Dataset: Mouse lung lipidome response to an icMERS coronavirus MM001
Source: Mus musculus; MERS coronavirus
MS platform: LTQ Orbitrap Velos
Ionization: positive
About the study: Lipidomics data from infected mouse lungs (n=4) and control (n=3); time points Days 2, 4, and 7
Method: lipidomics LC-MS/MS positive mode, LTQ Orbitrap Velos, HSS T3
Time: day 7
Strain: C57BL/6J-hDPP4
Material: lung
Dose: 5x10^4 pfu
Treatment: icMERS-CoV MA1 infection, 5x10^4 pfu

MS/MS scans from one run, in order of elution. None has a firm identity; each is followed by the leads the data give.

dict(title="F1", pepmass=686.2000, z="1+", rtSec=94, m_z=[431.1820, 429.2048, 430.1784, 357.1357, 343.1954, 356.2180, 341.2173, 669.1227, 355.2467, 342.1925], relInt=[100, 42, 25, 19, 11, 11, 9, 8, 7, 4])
Reads as siloxane background ion. A better scan would help confirm this.

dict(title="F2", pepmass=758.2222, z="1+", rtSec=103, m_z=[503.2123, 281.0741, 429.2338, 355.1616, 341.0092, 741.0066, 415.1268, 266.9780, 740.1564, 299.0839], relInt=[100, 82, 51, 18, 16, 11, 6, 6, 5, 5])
Reads as siloxane background ion. A better scan would help confirm this.

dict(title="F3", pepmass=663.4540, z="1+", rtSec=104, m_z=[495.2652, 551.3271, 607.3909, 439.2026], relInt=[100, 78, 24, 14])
[M+H]+ of C42H63O4P, probably Tris(2,4-di-tert-butylphenyl)phosphate, CC(C)(C)c1ccc(OP(=O)(Oc2ccc(C(C)(C)C)cc2C(C)(C)C)Oc2ccc(C(C)(C)C)cc2C(C)(C)C)c(C(C)(C)C)c1.
Peak assignments: 607.3909 = C38H56O4P+ (C4H8 lost) | 551.3271 = C34H48O4P+ | 495.2652 = C30H40O4P+ | 439.2026 = C26H32O4P+
Structure candidates for C42H63O4P [M+H]+, most likely first: Tris(2,4-di-tert-butylphenyl)phosphate, CC(C)(C)c1ccc(OP(=O)(Oc2ccc(C(C)(C)C)cc2C(C)(C)C)Oc2ccc(C(C)(C)C)cc2C(C)(C)C)c(C(C)(C)C)c1 80% | tris(3,5-ditert-butylphenyl) phosphate, CC(C)(C)c1cc(OP(=O)(Oc2cc(C(C)(C)C)cc(C(C)(C)C)c2)Oc2cc(C(C)(C)C)cc(C(C)(C)C)c2)cc(C(C)(C)C)c1 4% | other 16%

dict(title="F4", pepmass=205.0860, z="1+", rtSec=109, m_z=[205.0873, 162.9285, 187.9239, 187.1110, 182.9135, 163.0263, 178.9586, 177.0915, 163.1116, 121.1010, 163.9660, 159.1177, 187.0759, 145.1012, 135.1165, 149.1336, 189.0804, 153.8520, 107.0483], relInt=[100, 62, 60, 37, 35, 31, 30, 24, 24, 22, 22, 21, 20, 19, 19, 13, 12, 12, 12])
Tentative composition C12H13O3+. This spectrum alone may not be enough to confirm it.

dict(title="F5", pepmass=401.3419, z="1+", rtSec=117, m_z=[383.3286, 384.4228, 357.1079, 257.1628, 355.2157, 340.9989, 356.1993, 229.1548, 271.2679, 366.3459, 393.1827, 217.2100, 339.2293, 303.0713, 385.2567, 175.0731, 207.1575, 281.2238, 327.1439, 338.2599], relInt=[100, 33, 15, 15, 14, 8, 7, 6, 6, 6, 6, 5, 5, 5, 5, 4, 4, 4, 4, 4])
Tentative composition C27H45O2+.
Peak assignments: 383.3286 = C27H43O+ (H2O lost)
Structure candidates for C27H44O2 [M+H]+, most likely first: CC(C)CCCC(C)C1CCC2C3=C(CCC21C)C1(C)CCC(O)CC1CC3=O 16% | cholesta-5,7-dien-3beta,4beta-diol, CC(C)CCCC(C)C1CCC2C3=CC=C4C(O)C(O)CCC4(C)C3CCC21C 10% | CC(C)CCCC(C)C1CCC2=C3C(=O)CC4CC(O)CCC4(C)C3CCC21C 8% | CC(C)CCCC(C)C1CCC2C3=C(C(=O)CC21C)C1(C)CCC(O)CC1CC3 7% | Colestolone, CC(C)CCCC(C)C1CC(=O)C2=C3CCC4CC(O)CCC4(C)C3CCC21C 4% | other 55%

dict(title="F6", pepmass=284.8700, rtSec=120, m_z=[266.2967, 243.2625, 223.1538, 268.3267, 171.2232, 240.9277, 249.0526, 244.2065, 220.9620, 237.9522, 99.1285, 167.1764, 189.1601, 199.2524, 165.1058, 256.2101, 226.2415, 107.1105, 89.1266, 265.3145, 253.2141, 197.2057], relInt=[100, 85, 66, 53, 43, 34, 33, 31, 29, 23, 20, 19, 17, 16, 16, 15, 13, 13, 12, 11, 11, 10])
Reads as inorganic or metal-containing ion. A better scan would help confirm this.

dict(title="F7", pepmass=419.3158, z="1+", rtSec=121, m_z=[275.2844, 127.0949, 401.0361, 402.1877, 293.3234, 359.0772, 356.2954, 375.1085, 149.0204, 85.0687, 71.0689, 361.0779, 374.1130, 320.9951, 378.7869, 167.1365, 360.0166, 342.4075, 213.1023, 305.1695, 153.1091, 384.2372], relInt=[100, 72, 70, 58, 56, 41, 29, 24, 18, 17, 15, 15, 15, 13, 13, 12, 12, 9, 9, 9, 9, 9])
Tentative composition C26H43O4+. Much of the strong signal is not assigned to this ion.

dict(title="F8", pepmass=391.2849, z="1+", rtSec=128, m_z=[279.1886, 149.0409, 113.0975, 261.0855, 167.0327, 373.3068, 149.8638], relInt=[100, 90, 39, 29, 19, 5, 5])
Reads as siloxane background ion. A better scan would help confirm this.

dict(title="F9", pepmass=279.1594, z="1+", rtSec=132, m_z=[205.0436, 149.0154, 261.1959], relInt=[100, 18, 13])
The ion is C16H23O4+. A better scan would help confirm this. Much of the strong signal is not assigned to this ion.

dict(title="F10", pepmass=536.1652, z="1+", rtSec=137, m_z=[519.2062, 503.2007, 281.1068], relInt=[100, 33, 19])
Reads as siloxane background ion. A better scan would help confirm this.

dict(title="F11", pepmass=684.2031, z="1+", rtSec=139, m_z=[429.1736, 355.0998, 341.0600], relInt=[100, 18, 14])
Reads as siloxane background ion. A better scan would help confirm this.

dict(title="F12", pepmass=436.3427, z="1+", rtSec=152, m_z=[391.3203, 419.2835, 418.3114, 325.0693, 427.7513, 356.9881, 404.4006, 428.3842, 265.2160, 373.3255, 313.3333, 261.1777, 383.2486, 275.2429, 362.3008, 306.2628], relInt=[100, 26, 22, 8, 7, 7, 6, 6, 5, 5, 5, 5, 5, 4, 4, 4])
Losses from the precursor: CH3NO to 391.3203. Tentative formulas, best first: C26H46NO4+, score 0.11.

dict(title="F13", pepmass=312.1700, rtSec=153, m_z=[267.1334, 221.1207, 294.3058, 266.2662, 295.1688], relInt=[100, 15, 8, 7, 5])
Tentative composition C18H22N3O2+. Much of the strong signal is not assigned to this ion.

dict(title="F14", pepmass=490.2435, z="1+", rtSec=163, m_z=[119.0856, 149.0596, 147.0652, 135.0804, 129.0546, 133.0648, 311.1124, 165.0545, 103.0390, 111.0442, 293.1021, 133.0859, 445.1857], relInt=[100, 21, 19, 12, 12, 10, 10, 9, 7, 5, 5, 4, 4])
Small ions: 119.0856 C9H11+, 103.0390 C4H7O3+. Tentative formulas, best first: C26H36NO8+, score 0.46.

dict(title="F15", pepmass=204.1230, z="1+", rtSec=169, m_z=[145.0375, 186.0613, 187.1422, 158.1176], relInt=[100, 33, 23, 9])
The ion is C9H18NO4+.

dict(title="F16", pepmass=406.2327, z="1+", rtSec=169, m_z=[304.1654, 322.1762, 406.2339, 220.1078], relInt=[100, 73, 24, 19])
Tentative formulas, best first: C21H32N3O5+, score 0.59. Top candidate: [M+H]+ of C21H31N3O5. If C21H32N3O5+: fragment formulas: 322.1762 C16H24N3O4+, 304.1654 C16H22N3O3+, 220.1078 C11H14N3O2+.

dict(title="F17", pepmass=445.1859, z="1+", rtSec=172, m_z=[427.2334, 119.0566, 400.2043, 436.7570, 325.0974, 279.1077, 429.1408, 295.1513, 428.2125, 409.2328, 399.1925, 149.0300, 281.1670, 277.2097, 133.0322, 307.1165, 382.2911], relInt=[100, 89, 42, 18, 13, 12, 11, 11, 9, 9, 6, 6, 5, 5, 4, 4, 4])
The ion is C24H29O8+. A better scan would help confirm this. Much of the strong signal is not assigned to this ion.

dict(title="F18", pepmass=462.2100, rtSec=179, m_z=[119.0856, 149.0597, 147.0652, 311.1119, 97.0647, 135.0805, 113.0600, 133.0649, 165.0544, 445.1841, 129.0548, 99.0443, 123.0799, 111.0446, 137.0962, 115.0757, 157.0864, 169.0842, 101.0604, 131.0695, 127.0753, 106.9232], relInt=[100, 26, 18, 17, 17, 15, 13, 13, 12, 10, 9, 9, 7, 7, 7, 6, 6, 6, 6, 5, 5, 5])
Tentative composition C24H32NO8+.
Peak assignments: 445.1841 = C24H29O8+ (NH3 lost) | 311.1119 = C15H19O7+ | 165.0544 = C9H9O3+ | 157.0864 = C8H13O3+ | 149.0597 = C9H9O2+ | 147.0652 = C6H11O4+ | 137.0962 = C9H13O+ | 135.0805 = C9H11O+ | 133.0649 = C9H9O+ | 131.0695 = C6H11O3+ | 129.0548 = C6H9O3+ | 127.0753 = C7H11O2+ | 123.0799 = C8H11O+ | 119.0856 = C9H11+ | 115.0757 = C6H11O2+ | 113.0600 = C6H9O2+ | 111.0446 = C6H7O2+ | 101.0604 = C5H9O2+ | 99.0443 = C5H7O2+ | 97.0647 = C6H9O+

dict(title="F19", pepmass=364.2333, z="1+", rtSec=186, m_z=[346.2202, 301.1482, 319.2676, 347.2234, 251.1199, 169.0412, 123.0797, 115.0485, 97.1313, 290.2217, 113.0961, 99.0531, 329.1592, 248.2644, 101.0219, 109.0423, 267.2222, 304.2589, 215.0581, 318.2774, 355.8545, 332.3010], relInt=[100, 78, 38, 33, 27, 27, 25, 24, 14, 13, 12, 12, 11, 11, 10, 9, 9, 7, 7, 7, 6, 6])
The ion is C17H34NO7+. A better scan would help confirm this. Much of the strong signal is not assigned to this ion.

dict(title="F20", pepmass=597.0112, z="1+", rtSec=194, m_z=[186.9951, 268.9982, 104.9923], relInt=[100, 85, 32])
Reads as salt cluster ion (C14H21O14Na8+).

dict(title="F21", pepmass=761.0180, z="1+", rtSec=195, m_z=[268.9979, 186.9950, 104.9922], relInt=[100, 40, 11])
Reads as salt cluster ion (C18H27O18Na10+).

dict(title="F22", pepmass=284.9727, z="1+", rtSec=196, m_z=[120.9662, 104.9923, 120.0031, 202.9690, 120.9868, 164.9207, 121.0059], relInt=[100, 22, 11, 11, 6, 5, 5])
Reads as inorganic or metal-containing ion.
